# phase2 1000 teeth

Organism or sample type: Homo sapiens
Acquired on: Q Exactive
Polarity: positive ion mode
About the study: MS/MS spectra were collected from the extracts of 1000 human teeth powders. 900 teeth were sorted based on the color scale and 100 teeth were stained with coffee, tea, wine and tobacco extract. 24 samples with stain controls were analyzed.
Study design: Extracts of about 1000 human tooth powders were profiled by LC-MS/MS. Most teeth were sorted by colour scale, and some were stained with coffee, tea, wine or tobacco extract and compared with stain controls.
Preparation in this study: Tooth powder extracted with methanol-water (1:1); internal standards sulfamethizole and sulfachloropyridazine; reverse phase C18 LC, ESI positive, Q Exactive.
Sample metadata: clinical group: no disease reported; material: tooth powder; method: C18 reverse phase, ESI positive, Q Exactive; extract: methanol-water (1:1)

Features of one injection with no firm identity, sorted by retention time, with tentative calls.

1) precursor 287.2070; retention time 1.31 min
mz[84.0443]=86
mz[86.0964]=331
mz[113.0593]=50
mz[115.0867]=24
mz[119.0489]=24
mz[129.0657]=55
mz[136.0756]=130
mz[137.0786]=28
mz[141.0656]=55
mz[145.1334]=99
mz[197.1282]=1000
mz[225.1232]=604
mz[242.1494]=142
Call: Mass differences fit C2H7N to 242.1494. Formula candidates: C13H27N4O3+ (score 0.69, explains 86%). If right, neutral C13H26N4O3, [M+H]+. Assuming C13H27N4O3+: fragments: 242.1494 C11H20N3O3+, 197.1282 C10H17N2O2+, 145.1334 C7H17N2O+, 141.0656 C6H9N2O2+, 136.0756 C8H10NO+, 129.0657 C5H9N2O2+, 113.0593 C6H9O2+, 86.0964 C5H12N+, 84.0443 C4H6NO+.

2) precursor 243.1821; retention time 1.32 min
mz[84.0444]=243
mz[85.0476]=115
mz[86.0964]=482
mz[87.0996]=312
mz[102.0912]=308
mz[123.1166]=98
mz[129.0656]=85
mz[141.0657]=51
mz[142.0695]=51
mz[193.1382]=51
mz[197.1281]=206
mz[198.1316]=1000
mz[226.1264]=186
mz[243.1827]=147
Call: By mass alone: 141.0657 C6H9N2O2+, 129.0656 C5H9N2O2+, 123.1166 C9H15+, 102.0912 C5H12NO+, 86.0964 C5H12N+, 84.0444 C4H6NO+. Commonly read as 86.0964 (leucine or isoleucine immonium), 84.0444 (glutamate or glutamine fragment), though other structures fit.

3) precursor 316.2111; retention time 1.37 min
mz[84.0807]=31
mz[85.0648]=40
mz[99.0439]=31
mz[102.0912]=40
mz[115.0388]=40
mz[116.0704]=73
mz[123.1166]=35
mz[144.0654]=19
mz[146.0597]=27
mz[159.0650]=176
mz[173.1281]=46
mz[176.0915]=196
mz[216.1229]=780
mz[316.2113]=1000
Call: Tentatively COC(=O)CCC(=O)OCCN1C(C)(C)CC(O)CC1(C)C (C16H29NO5, [M+H]+).
Peak formulas, by exact mass: 316.2113: precursor; 216.1229: C10H18NO4+; 176.0915: C7H14NO4+; 159.0650: C7H11O4+; 123.1166: C9H15+; 116.0704: C5H10NO2+; 115.0388: C5H7O3+; 102.0912: C5H12NO+; 99.0439: C5H7O2+; 85.0648: C5H9O+; 84.0807: C5H10N+
Candidates for C16H29NO5 [M+H]+, with the chance of each: 0.65 COC(=O)CCC(=O)OCCN1C(C)(C)CC(O)CC1(C)C; 0.06 C=C(CC(=O)OC)OOCCN1C(C)(C)CC(O)CC1(C)C; 0.03 COC(=O)CCC(=O)OCCN1C(C)(C)CCC(O)C1(C)C; 0.26 not listed

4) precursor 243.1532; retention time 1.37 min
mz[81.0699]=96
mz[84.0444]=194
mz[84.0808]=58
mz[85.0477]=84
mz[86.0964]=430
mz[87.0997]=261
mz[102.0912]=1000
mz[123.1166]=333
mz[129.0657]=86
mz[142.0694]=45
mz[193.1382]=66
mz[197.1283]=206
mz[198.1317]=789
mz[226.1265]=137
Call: Composition C11H20N3O3+; not identified further. Class: Carboxylic acids and derivatives. What was isolated is the M+1 isotope of that ion.

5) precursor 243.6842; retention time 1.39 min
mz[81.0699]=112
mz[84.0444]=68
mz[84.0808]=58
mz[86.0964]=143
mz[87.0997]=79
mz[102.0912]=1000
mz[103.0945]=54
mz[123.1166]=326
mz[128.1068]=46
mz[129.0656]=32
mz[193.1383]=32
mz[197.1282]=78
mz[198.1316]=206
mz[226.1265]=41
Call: Unassigned.

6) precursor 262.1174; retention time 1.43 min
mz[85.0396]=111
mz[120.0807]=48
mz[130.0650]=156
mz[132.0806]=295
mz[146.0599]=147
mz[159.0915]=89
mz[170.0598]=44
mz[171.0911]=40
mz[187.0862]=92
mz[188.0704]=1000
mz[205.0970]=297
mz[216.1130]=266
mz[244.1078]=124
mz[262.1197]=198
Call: Tentatively Glycyl-tryptophan, NCC(=O)NC(Cc1c[nH]c2ccccc12)C(=O)O or a related isomer (C13H15N3O3, [M+H]+).
Peak formulas, by exact mass: 262.1197: precursor; 244.1078: C13H14N3O2+ loss of H2O; 216.1130: C12H14N3O+ loss of CH2O2; 205.0970: C11H13N2O2+ loss of C2H3NO; 188.0704: C11H10NO2+ loss of C2H6N2O; 187.0862: C11H11N2O+ loss of C2H5NO2; 171.0911: C11H11N2+ loss of C2H5NO3; 170.0598: C11H8NO+ loss of C2H8N2O2; 159.0915: C10H11N2+; 146.0599: C9H8NO+; 132.0806: C9H10N+; 130.0650: C9H8N+; 120.0807: C8H10N+; 85.0396: C3H5N2O+
Candidates for C13H15N3O3 [M+H]+, with the chance of each: 0.68 Glycyl-tryptophan, NCC(=O)NC(Cc1c[nH]c2ccccc12)C(=O)O; 0.32 not listed

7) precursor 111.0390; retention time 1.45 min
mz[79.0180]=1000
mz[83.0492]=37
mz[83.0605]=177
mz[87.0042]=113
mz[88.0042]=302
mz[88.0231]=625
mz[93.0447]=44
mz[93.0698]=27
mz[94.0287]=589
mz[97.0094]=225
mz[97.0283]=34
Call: No confident match or formula.

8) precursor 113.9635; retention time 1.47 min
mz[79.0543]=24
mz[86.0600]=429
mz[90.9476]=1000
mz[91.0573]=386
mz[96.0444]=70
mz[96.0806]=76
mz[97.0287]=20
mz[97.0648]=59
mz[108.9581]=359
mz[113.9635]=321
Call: Unassigned.

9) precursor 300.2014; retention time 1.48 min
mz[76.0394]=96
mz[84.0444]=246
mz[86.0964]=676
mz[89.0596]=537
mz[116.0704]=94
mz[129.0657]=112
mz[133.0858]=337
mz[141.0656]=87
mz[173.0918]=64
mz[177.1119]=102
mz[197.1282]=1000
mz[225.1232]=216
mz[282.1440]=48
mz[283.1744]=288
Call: Composition C12H30NO7+; not identified further.
Peak formulas, by exact mass: 283.1744: C12H27O7+ loss of NH3; 133.0858: C6H13O3+; 89.0596: C4H9O2+

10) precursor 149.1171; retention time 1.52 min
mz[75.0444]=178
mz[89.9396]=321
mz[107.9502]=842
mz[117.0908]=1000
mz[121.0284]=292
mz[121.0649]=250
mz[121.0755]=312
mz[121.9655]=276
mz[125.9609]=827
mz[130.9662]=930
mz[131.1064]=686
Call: Best ion formula, uncertain: C7H17O3+. This scan alone may not settle the call.

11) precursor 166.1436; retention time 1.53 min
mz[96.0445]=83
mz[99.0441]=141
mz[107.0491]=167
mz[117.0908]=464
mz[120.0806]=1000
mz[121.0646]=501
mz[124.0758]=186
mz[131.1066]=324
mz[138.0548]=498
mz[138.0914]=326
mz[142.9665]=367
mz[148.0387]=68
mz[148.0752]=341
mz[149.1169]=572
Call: Best ion formula, uncertain: C7H20NO3+. This scan alone may not settle the call.

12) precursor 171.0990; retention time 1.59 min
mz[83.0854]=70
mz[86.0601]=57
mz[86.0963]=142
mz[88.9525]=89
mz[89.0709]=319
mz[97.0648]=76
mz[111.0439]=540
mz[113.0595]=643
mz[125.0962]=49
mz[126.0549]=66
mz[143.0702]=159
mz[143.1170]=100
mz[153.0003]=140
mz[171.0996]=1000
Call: By mass alone: 126.0549 C6H8NO2+, 113.0595 C6H9O2+, 111.0439 C6H7O2+, 97.0648 C6H9O+.

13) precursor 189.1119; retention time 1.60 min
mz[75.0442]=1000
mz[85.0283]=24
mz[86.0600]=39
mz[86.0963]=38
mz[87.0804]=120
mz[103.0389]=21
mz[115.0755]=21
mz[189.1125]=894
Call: Likely formula C9H16O4 ([M+H]+, ion C9H17O4+).
Peak formulas, by exact mass: 189.1125: precursor; 87.0804: C5H11O+; 75.0442: C3H7O2+
Candidates for C9H16O4 [M+H]+, with the chance of each: 0.10 1-propanoyloxypropyl propanoate, CCC(=O)OC(CC)OC(=O)CC; 0.05 OCCCC=CC1OCC(CO)O1 (in silico); 0.85 not listed

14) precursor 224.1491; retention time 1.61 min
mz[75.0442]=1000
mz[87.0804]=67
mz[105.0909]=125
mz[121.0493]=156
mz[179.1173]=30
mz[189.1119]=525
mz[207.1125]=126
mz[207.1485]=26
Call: Best ion formula, uncertain: C9H22NO5+.
Peak formulas, by exact mass: 189.1119: C9H17O4+ loss of H2O + NH3; 121.0493: C4H9O4+; 105.0909: C5H13O2+; 87.0804: C5H11O+; 75.0442: C3H7O2+

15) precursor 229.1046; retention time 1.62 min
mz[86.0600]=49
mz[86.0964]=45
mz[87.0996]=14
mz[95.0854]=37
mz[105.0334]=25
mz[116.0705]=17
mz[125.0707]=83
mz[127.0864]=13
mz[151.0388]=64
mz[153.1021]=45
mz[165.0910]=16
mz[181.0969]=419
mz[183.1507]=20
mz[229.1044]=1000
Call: By mass alone: 153.1021 C8H13N2O+, 125.0707 C6H9N2O+, 86.0964 C5H12N+, 86.0600 C4H8NO+.

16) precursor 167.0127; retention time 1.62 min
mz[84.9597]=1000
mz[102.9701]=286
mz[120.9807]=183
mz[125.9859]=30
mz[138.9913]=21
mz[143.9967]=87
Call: Reads as inorganic or metal-containing ion.

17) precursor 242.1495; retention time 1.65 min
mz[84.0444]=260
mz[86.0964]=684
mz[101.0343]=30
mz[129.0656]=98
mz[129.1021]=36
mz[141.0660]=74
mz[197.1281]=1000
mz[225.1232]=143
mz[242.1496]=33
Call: Tentatively CC(C)CC1NC(=O)C(CCC(N)=O)NC1=O or a related isomer (C11H19N3O3, [M+H]+). Class: Carboxylic acids and derivatives.
Peak formulas, by exact mass: 242.1496: precursor; 225.1232: C11H17N2O3+ loss of NH3; 197.1281: C10H17N2O2+ loss of CH3NO; 141.0660: C6H9N2O2+; 129.0656: C5H9N2O2+; 86.0964: C5H12N+; 84.0444: C4H6NO+
Candidates for C11H19N3O3 [M+H]+, with the chance of each: 0.63 CC(C)CC1NC(=O)C(CCC(N)=O)NC1=O; 0.03 3-(5-butan-2-yl-3,6-dioxopiperazin-2-yl)propanamide, CCC(C)C1NC(=O)C(CCC(N)=O)NC1=O (in silico); 0.34 not listed

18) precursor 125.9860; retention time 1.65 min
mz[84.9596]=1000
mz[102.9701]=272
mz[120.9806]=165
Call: Reads as calcium adduct ion (CaC3H4NO2+).

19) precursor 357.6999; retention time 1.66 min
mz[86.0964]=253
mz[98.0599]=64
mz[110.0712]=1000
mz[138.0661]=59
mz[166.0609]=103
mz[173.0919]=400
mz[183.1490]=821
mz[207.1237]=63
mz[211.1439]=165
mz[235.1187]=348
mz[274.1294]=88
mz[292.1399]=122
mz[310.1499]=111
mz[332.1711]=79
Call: By mass alone: 138.0661 C6H8N3O+, 110.0712 C5H8N3+, 98.0599 C5H8NO+, 86.0964 C5H12N+. Commonly read as 110.0712 (histidine immonium), 86.0964 (leucine or isoleucine immonium), though other structures fit.

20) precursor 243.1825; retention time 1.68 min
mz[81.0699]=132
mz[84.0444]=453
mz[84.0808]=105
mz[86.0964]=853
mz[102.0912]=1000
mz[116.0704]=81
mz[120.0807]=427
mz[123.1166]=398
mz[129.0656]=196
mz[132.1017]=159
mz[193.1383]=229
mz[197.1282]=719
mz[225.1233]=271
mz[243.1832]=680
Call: By mass alone: 132.1017 C6H14NO2+, 129.0656 C5H9N2O2+, 123.1166 C9H15+, 120.0807 C8H10N+, 116.0704 C5H10NO2+, 102.0912 C5H12NO+, 86.0964 C5H12N+, 84.0808 C5H10N+, 84.0444 C4H6NO+, 81.0699 C6H9+. Commonly read as 120.0807 (phenylalanine immonium), 86.0964 (leucine or isoleucine immonium), 84.0444 (glutamate or glutamine fragment), though other structures fit.

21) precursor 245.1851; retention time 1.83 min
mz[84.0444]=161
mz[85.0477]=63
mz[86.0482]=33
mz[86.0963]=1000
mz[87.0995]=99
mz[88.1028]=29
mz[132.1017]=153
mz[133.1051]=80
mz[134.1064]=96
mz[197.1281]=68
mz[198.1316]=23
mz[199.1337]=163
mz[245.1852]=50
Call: [M+H]+ of C12H24N2O3; probably Leucylleucine, CC(C)CC(N)C(=O)NC(CC(C)C)C(=O)O or a near isomer. Class: Carboxylic acids and derivatives.
Peak formulas, by exact mass: 245.1852: precursor; 197.1281: C10H17N2O2+ loss of C2H8O; 132.1017: C6H14NO2+; 86.0963: C5H12N+; 84.0444: C4H6NO+
Candidates for C12H24N2O3 [M+H]+, with the chance of each: 0.23 Leucylleucine, CC(C)CC(N)C(=O)NC(CC(C)C)C(=O)O; 0.11 H-Leu-Ile-OH, CCC(C)C(NC(=O)C(N)CC(C)C)C(=O)O; 0.06 H-Ile-Leu-OH, CCC(C)C(N)C(=O)NC(CC(C)C)C(=O)O; 0.03 Isoleucylisoleucine, CCC(C)C(N)C(=O)NC(C(=O)O)C(C)CC; 0.57 not listed

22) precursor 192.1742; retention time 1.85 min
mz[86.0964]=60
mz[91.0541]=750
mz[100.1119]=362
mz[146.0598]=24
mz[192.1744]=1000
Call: Tentatively Benzyl-triethylammonium, CC[N+](CC)(CC)Cc1ccccc1 or a related isomer (C13H22N, [M]+). Class: Benzene and substituted derivatives.
Peak formulas, by exact mass: 192.1744: precursor; 100.1119: C6H14N+ loss of C7H8; 91.0541: C7H7+; 86.0964: C5H12N+
Candidates for C13H22N [M]+, with the chance of each: 0.47 Benzyl-triethylammonium, CC[N+](CC)(CC)Cc1ccccc1; 0.53 not listed

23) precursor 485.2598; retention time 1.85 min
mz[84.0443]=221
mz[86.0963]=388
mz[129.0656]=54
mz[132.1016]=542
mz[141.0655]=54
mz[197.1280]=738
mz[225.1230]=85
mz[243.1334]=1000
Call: Best ion formula, uncertain: C22H37N4O8+. Class: Carboxylic acids and derivatives.
Peak formulas, by exact mass: 243.1334: C11H19N2O4+; 225.1230: C11H17N2O3+; 197.1280: C10H17N2O2+; 141.0655: C6H9N2O2+; 132.1016: C6H14NO2+; 129.0656: C5H9N2O2+; 86.0963: C5H12N+; 84.0443: C4H6NO+

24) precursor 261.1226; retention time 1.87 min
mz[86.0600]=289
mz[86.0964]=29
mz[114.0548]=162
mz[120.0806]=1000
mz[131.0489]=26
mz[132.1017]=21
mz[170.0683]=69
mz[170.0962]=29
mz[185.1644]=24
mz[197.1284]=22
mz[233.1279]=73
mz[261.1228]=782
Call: [M+H]+ of C14H16N2O3; probably cyclo(-L-Phe-D-6-Hyp), O=C1C(Cc2ccccc2)N=C(O)C2(O)CCCN12 or a near isomer. Class: Carboxylic acids and derivatives.
Peak formulas, by exact mass: 261.1228: precursor; 233.1279: C13H17N2O2+ loss of CO; 120.0806: C8H10N+; 114.0548: C5H8NO2+; 86.0600: C4H8NO+
Candidates for C14H16N2O3 [M+H]+, with the chance of each: 0.30 cyclo(Phe-4-Hyp), O=C1C(Cc2ccccc2)N=C(O)C2CC(O)CN12; 0.22 cyclo(-L-Phe-D-6-Hyp), O=C1C(Cc2ccccc2)N=C(O)C2(O)CCCN12; 0.08 O=C1NC(Cc2ccccc2)C(=O)N2CCC(O)C12; 0.06 3S-hydroxylcyclo(S-Pro-S-Phe), O=C1NC(Cc2ccccc2)C(=O)N2C(O)CCC12; 0.34 not listed

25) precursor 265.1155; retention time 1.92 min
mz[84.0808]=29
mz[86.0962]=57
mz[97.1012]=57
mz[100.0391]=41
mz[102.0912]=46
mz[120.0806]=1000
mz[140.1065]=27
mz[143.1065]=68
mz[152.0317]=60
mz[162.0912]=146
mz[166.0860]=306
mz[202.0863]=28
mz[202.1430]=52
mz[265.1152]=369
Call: Best ion formula, uncertain: C11H18N2NaO4+. This scan alone may not settle the call.
Peak formulas, by exact mass: 265.1152: precursor; 166.0860: C9H12NO2+ loss of C2H6NNaO2; 162.0912: C10H12NO+; 152.0317: C5H7NNaO3+; 143.1065: C8H15O2+; 120.0806: C8H10N+; 102.0912: C5H12NO+; 100.0391: C4H6NO2+; 97.1012: C7H13+; 86.0962: C5H12N+
Candidates for C11H18N2O4 [M+Na]+, with the chance of each: 0.10 Pyroglutamylleucine, CC(C)CC(NC(=O)C1CCC(=O)N1)C(=O)O; 0.90 not listed

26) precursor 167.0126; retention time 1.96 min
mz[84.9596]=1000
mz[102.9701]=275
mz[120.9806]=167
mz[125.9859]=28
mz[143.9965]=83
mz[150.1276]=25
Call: Reads as inorganic or metal-containing ion.

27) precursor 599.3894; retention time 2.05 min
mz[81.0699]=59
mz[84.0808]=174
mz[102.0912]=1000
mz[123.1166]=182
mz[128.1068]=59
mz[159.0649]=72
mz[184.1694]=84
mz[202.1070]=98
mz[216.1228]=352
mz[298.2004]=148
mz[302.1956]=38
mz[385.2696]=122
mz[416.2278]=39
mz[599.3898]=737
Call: By mass alone: 159.0649 C7H11O4+, 128.1068 C7H14NO+, 123.1166 C9H15+, 102.0912 C5H12NO+, 84.0808 C5H10N+, 81.0699 C6H9+. Commonly read as 84.0808 (lysine or pipecolate immonium), though other structures fit. Formula candidates: C31H55N2O9+ (score 0.38, explains 97%).

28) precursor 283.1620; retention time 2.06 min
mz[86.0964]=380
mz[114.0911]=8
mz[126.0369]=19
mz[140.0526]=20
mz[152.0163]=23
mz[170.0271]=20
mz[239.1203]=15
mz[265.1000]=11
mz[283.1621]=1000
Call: Best ion formula, uncertain: C12H24N2NaO4+. Another ion of the same compound would help confirm this.
Peak formulas, by exact mass: 283.1621: precursor; 86.0964: C5H12N+

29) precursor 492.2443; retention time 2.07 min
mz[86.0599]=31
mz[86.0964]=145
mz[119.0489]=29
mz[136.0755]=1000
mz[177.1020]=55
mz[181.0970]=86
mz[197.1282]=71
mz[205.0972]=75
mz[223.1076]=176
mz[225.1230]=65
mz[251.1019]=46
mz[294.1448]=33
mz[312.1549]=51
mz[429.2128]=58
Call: Likely formula C23H33N5O7 ([M+H]+, ion C23H34N5O7+).
Peak formulas, by exact mass: 429.2128: C22H29N4O5+ loss of CH5NO2; 312.1549: C14H22N3O5+; 251.1019: C12H15N2O4+; 225.1230: C11H17N2O3+; 223.1076: C11H15N2O3+; 205.0972: C11H13N2O2+; 197.1282: C10H17N2O2+; 181.0970: C9H13N2O2+; 177.1020: C10H13N2O+; 136.0755: C8H10NO+; 86.0964: C5H12N+
Candidates for C23H33N5O7 [M+H]+, with the chance of each: 0.14 CC(C)CC(NC(=O)C1CCC(=O)N1)C(=O)NC(CO)C(=O)NC(Cc1ccc(O)cc1)C(N)=O (in silico); 0.86 not listed
